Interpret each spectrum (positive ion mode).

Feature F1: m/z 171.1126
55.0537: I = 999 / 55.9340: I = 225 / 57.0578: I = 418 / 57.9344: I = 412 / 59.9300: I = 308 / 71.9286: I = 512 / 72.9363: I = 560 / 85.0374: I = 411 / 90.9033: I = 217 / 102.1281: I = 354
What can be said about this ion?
Ion C8H15N2O2+, likely [M+H]+ of C8H14N2O2; structure open. Much of the strong signal is not assigned to this ion. RT = 2.0 min

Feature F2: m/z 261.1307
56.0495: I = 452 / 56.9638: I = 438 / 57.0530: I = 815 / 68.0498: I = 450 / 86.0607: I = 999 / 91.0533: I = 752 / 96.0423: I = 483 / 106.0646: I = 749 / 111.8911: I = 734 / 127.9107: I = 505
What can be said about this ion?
Low-mass fragments fit 106.0646 C7H8N+, 91.0533 C7H7+, 68.0498 C4H6N+, 56.0495 C3H6N+. Commonly read as 91.0533 (benzyl or tropylium), though other structures fit. No formula scored well. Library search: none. RT = 2.1 min

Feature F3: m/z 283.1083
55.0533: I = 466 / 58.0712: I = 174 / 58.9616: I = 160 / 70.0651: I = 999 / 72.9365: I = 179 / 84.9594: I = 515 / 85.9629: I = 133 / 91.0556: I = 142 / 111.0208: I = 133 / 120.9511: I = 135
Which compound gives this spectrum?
Low-mass fragments fit 70.0651 C4H8N+. Commonly read as 70.0651 (proline immonium), though other structures fit. No formula scored well. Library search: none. RT = 2.3 min

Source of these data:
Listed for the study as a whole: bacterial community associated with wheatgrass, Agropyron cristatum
Instrument: Agilent iFunnel 6550 Q-ToF LC/MS System
Study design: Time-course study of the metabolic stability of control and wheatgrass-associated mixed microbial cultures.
Material: mixed microbial culture
Study: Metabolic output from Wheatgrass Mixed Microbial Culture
